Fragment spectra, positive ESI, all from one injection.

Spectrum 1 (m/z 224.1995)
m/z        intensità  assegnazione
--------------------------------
224.200    1000       C14H26NO+ precursor
168.136    406        C10H18NO+ (C4H8 lost)
98.060     230        C5H8NO+ (C9H18 lost)
109.101    192        C8H13+ (C6H13NO lost)
81.070     190        C6H9+ (C8H17NO lost)
81.033     184        C5H5O+ (C9H21N lost)
151.111    177        C10H15O+ (C4H11N lost)
95.048     110        C6H7O+ (C8H19N lost)
154.122    86         C9H16NO+ (C5H10 lost)
123.117    81         C9H15+ (C5H11NO lost)
100.113    76         C6H14N+ (C8H12O lost)
112.075    67         C6H10NO+ (C8H16 lost)
126.090    66         C7H12NO+ (C7H14 lost)
133.098    60
109.066    57         C7H9O+ (C7H17N lost)
84.045     56         C4H6NO+ (C10H20 lost)
83.086     55         C6H11+ (C8H15NO lost)
105.070    53         C8H9+ (C6H17NO lost)
67.055     52         C5H7+ (C9H19NO lost)
152.106    52         C9H14NO+ (C5H12 lost)
150.125    45
169.140    45
107.084    44         C8H11+ (C6H15NO lost)
95.085     43         C7H11+ (C7H15NO lost)
79.054     40         C6H7+ (C8H19NO lost)
96.044     39         C5H6NO+ (C9H20 lost)
91.054     36         C7H7+ (C7H19NO lost)
83.049     36         C5H7O+ (C9H19N lost)
196.205    34         C13H26N+ (CO lost)
140.107    32         C8H14NO+ (C6H12 lost)
70.066     29         C4H8N+ (C10H18O lost)
140.144    25         C9H18N+ (C5H8O lost)
128.109    23
182.154    22         C11H20NO+ (C3H6 lost)
167.130    21
156.175    19         C10H22N+ (C4H4O lost)
Annotation: Likely the lipid FA 10:2 amide of isobutylamine (C14H25NO, [M+H]+). Estimated probability 0.77. Elutes at 6.8 min.

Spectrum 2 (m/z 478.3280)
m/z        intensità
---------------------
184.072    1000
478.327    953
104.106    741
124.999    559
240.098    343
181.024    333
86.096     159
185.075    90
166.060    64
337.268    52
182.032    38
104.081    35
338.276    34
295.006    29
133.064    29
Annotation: Low-mass fragments fit 104.106 C5H14NO+, 86.096 C5H12N+. Often a marker: 104.106 (choline); isomers are possible. Elutes at 6.9 min.

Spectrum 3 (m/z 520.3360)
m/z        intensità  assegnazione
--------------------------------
184.073    1000       C5H15NO4P+
520.335    170        C26H51NO7P+ precursor
104.107    169        C5H14NO+
146.980    114
339.291    109
313.271    100        C19H37O3+
124.998    94
459.247    92
86.097     84         C5H12N+
185.077    52
502.325    37
337.273    35
314.276    31
86.062     28
Annotation: Tentatively the lipid LPC 18:2 (C26H50NO7P, [M+H]+). Estimated probability 0.54. Elutes at 6.9 min.

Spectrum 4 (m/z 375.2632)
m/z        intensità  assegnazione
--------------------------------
135.043    1000       C8H7O2+
330.206    935        C20H28NO3+ (C2H7N lost)
331.205    165
208.169    134        C13H22NO+ (C9H13NO2 lost)
136.046    91
98.061     68         C5H8NO+
72.081     36
211.112    33
332.208    33
140.106    24
209.176    23
184.077    23
154.120    22
332.260    20
Annotation: C22H35N2O3+; most likely C22H34N2O3 as [M+H]+. No structure assigned. Estimated probability 0.77. Elutes at 6.9 min.

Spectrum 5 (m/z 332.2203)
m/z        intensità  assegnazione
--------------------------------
135.043    1000       C8H7O2+ (C12H23NO lost)
149.059    246        C9H9O2+ (C11H21NO lost)
330.332    210
136.047    128
233.109    94
152.144    47         C10H18N+ (C10H12O3 lost)
105.035    46         C7H5O+
150.062    44
312.317    40
169.167    34
201.053    31
149.027    26
Annotation: Tentative composition C20H30NO3+. Estimated probability 0.86. Elutes at 7.1 min.

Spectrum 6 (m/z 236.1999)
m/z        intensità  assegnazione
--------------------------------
236.200    1000       C15H26NO+ precursor
151.111    183        C10H15O+ (C5H11N lost)
138.091    143        C8H12NO+ (C7H14 lost)
112.076    137        C6H10NO+ (C9H16 lost)
81.034     121        C5H5O+ (C10H21N lost)
208.203    85         C14H26N+ (CO lost)
124.112    74         C8H14N+ (C7H12O lost)
95.050     66         C6H7O+ (C9H19N lost)
152.108    58         C9H14NO+ (C6H12 lost)
86.097     47         C5H12N+ (C10H14O lost)
133.100    43         C10H13+ (C5H13NO lost)
84.081     43         C5H10N+ (C10H16O lost)
81.071     39         C6H9+ (C9H17NO lost)
166.120    34
164.107    33         C10H14NO+ (C5H12 lost)
109.099    32         C8H13+ (C7H13NO lost)
179.127    31
123.102    29
82.038     27
69.073     26
122.097    26         C8H12N+ (C7H14O lost)
180.136    25
150.091    25         C9H12NO+ (C6H14 lost)
138.126    24         C9H16N+ (C6H10O lost)
109.064    23         C7H9O+ (C8H17N lost)
96.051     20
134.102    19
110.062    18
105.047    17
218.189    16         C15H24N+ (H2O lost)
178.119    16
Annotation: Likely the lipid FA 10:2 amide of piperidine (C15H25NO, [M+H]+). Estimated probability 0.75. Elutes at 7.1 min.

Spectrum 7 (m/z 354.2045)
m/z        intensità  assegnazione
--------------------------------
135.043    1000       C8H7O2+
354.203    310        C22H28NO3+ precursor
131.048    153        C9H7O+
136.047    101
98.061     85         C5H8NO+
310.304    59
185.057    51
211.109    50         C15H15O+ (C7H13NO2 lost)
161.051    49
124.076    48         C7H10NO+
173.064    38
126.091    37
175.075    36
215.105    36
255.135    35
152.103    34
Annotation: Tentative composition C22H28NO3+. Estimated probability 0.66. Elutes at 7.3 min.

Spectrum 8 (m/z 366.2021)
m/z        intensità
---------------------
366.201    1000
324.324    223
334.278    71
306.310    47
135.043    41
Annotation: Composition C21H29NNaO3+; not identified further. This ion alone may not settle the call. Elutes at 7.4 min.

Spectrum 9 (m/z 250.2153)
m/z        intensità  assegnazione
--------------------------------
250.216    1000       C16H28NO+ precursor
98.060     184        C5H8NO+ (C11H20 lost)
81.034     121        C5H5O+ (C11H23N lost)
124.077    113        C7H10NO+ (C9H18 lost)
150.088    101
152.107    97         C9H14NO+ (C7H14 lost)
95.086     73         C7H11+ (C9H17NO lost)
110.095    65         C7H12N+ (C9H16O lost)
138.087    63
151.092    60
165.111    48
109.103    44         C8H13+ (C8H15NO lost)
124.112    43         C8H14N+ (C8H14O lost)
222.220    43         C15H28N+ (CO lost)
Annotation: Tentatively the lipid FA 12:2 amide of pyrrolidine (C16H27NO, [M+H]+). Estimated probability 0.70. Elutes at 7.4 min.

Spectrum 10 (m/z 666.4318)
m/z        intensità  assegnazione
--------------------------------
184.073    1000       C5H15NO4P+
622.026    238
666.430    119        C33H65NO10P+ precursor
185.073    60
623.030    45
Annotation: Tentatively the lipid PC 25:1;O2 (C33H64NO10P, [M+H]+). Estimated probability 0.82. Elutes at 7.6 min.

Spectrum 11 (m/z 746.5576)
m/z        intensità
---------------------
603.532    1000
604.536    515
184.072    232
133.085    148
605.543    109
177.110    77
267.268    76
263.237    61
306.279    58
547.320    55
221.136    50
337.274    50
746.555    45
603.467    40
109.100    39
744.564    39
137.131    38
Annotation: Losses from the precursor: C2H8NO4P to 605.543. Candidate ion formulas, none certain: C44H76NO8+ (score 0.08, explains 96%). Elutes at 8.1 min.

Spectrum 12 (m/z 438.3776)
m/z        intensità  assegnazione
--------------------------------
133.086    1000
239.146    421        C10H23O6+ (C13H29N lost)
89.061     289
151.096    155        C6H15O4+
195.126    124
184.075    122
337.201    116
Annotation: C23H52NO6+; most likely C23H48O6 as [M+NH4]+. No structure assigned. Estimated probability 0.89. Elutes at 8.2 min.
Chance of each structure for C23H48O6 [M+NH4]+: 15% 2-[2-[2-[2-(2-tridecoxyethoxy)ethoxy]ethoxy]ethoxy]ethanol, CCCCCCCCCCCCCOCCOCCOCCOCCOCCO | 5% CCCCCCCCCCCC(C)OCCOCCOCCOCCOCCO (in silico) | 80% none of these

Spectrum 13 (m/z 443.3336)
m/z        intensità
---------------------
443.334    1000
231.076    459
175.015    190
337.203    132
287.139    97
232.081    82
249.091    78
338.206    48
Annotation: Composition C23H48NaO6+; not identified further. This ion alone may not settle the call. Elutes at 8.2 min.

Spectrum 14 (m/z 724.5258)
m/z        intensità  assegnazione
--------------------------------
339.289    1000
724.527    278        C39H76NNaO7P+ precursor
681.471    262
184.072    130
340.293    127
390.275    114
587.541    109        C37H72NaO3+ (C2H4NO4P lost)
441.236    102        C21H39NaO6P+
120.967    98         C2H2O4P+
682.488    98
561.519    96
279.264    94
265.249    77
164.005    76
292.298    72
583.507    57         C37H68NaO3+ (C2H8NO4P lost)
305.283    52
337.271    52
361.278    47
145.998    46
308.296    46         C20H38NO+
149.129    45
185.076    43
97.101     41         C7H13+
135.115    41
584.498    37
280.272    35
562.536    35
Annotation: Tentative composition C39H76NNaO7P+. Class: Glycerophospholipids. Estimated probability 0.69. Elutes at 9.7 min.

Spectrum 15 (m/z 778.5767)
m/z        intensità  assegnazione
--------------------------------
184.073    1000       C5H15NO4P+
387.289    638        C25H39O3+
388.292    322
392.291    174
185.077    105
639.570    99         C43H75O3+ (C2H6NO4P lost)
637.557    86         C43H73O3+ (C2H8NO4P lost)
389.295    63
640.577    60
294.316    57         C20H40N+
606.553    49
638.562    49         C39H77NO3P+ (C6H4O4 lost)
466.334    44
605.546    42
93.071     35
121.104    34
203.181    33
494.564    30
164.011    29
307.298    29
778.569    28         C45H81NO7P+ precursor
357.302    27
97.065     27
Annotation: Tentative composition C45H81NO7P+. Estimated probability 0.82. Elutes at 10.3 min.

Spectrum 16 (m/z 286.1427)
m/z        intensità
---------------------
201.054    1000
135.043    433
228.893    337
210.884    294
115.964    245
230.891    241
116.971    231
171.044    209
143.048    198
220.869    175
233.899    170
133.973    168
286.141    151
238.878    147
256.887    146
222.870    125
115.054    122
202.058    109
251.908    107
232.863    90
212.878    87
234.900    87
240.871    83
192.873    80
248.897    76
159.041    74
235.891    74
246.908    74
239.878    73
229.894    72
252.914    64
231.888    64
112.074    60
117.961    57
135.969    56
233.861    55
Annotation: Composition C17H20NO3+; not identified further. Some main peaks are unassigned, so the spectrum may be mixed. Elutes at 11.0 min.

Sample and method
Source given for the study: food metagenome
Acquired on: maXis
Preparation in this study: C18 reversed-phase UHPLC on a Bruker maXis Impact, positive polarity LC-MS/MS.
Method: maXis Impact C18 RP-UHPLC positive mode
Setting: food
Material: steak crostini steak
Study: GFOP CMI workshop test data
Keywords: CMI workshop
Accession: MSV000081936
